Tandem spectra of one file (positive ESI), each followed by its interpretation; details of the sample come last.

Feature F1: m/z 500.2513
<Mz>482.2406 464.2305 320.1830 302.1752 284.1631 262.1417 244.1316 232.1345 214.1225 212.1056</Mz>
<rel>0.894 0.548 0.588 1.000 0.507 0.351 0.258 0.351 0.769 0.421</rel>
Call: C24H38NO10+; most likely C24H37NO10 as [M+H]+. No structure assigned. Retention 1.9 min.

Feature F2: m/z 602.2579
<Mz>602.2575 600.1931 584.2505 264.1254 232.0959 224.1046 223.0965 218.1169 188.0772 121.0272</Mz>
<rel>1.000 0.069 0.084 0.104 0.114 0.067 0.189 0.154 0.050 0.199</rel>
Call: No annotation. Retention 2.6 min.

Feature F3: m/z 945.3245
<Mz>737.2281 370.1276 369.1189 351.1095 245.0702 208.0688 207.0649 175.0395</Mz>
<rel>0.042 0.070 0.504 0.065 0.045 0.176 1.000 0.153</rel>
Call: C42H57O24+; most likely C42H56O24 as [M+H]+. No structure assigned. Confidence 0.88. Retention 2.8 min.
Annotated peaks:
  737.2281: C34H41O18+
  369.1189: C17H21O9+
  207.0649: C11H11O4+
  175.0395: C10H7O3+

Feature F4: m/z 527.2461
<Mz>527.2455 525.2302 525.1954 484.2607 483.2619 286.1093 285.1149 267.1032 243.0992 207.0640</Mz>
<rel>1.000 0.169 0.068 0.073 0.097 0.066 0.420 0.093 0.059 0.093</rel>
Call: Ion formula probably C24H40NaO11+. Another ion of the same compound would help confirm this. Retention 3.4 min.

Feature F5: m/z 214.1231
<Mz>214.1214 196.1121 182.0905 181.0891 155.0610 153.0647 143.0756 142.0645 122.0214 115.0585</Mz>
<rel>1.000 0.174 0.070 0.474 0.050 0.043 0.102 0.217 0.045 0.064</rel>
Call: Ion formula probably C14H16NO+. A better scan would help confirm this. Confidence 0.70. Retention 4.5 min.
Annotated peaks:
  214.1214: C14H16NO+ precursor
  196.1121: C14H14N+
  181.0891: C13H11N+•
  142.0645: C10H8N+

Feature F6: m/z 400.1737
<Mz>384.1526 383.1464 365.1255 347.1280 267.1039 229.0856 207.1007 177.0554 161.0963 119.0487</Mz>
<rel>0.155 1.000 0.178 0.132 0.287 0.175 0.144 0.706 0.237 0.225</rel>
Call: Losses from the precursor: NH3 to 383.1464. Fragments with one fitting formula: 119.0487 C8H7O+. Retention 5.7 min.

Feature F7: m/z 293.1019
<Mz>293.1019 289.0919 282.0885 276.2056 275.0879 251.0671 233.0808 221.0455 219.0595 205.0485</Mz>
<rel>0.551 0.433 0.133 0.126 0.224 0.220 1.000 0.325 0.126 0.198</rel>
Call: The ion is C15H17O6+. Retention 6.5 min.

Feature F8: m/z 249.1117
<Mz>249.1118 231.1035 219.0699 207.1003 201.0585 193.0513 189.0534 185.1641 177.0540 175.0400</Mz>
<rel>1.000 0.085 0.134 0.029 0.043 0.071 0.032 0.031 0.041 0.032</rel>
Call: The ion is C14H17O4+. A better scan would help confirm this. Retention 6.6 min.

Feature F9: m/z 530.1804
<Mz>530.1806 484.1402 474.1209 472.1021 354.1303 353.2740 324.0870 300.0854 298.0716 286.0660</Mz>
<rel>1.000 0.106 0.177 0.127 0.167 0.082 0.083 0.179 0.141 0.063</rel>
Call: Ion formula probably C30H28NO8+. Another ion of the same compound would help confirm this. Retention 7.0 min.

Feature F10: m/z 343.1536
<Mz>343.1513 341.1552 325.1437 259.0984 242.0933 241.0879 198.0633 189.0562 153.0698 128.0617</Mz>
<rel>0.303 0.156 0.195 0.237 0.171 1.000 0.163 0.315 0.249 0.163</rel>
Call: Ion formula probably C20H23O5+. A better scan would help confirm this. Retention 7.1 min.

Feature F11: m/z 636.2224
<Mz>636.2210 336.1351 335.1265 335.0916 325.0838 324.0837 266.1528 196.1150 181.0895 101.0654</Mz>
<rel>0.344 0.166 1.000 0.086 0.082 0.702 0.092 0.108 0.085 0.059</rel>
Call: Tentative formulas, best first: C29H38N3O11S+ 0.12. Retention 9.0 min.

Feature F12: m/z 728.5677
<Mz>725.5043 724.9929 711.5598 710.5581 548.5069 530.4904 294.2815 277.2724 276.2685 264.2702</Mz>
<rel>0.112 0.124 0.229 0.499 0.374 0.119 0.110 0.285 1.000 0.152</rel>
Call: Ion formula probably C41H78NO9+. A better scan would help confirm this. Confidence 0.82. Retention 11.9 min.
Annotated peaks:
  710.5581: C41H76NO8+
  276.2685: C19H34N+

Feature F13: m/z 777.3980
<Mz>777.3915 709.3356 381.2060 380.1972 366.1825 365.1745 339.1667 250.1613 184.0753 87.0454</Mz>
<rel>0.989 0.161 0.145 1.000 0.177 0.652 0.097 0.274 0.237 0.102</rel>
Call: Losses from the precursor: C5H8 to 709.3356. Retention 12.3 min.

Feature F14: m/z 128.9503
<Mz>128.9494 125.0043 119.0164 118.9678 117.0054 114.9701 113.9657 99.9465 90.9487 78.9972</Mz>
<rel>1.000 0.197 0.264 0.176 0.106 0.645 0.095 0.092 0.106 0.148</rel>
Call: Reads as inorganic or metal-containing ion. Confidence 0.65. Retention 14.9 min.

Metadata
Sample origin: Citrus sinensis
MS platform: maXis 4G
Preparation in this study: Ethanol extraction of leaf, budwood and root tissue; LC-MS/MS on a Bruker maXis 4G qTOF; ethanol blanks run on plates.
Disease rating: 1
Genotype: rootstock Swingle
Extract: ethanol
Setting: orchard grove
Health: Survivor
Strain: Hamlin scion
Material: Roots
Dataset: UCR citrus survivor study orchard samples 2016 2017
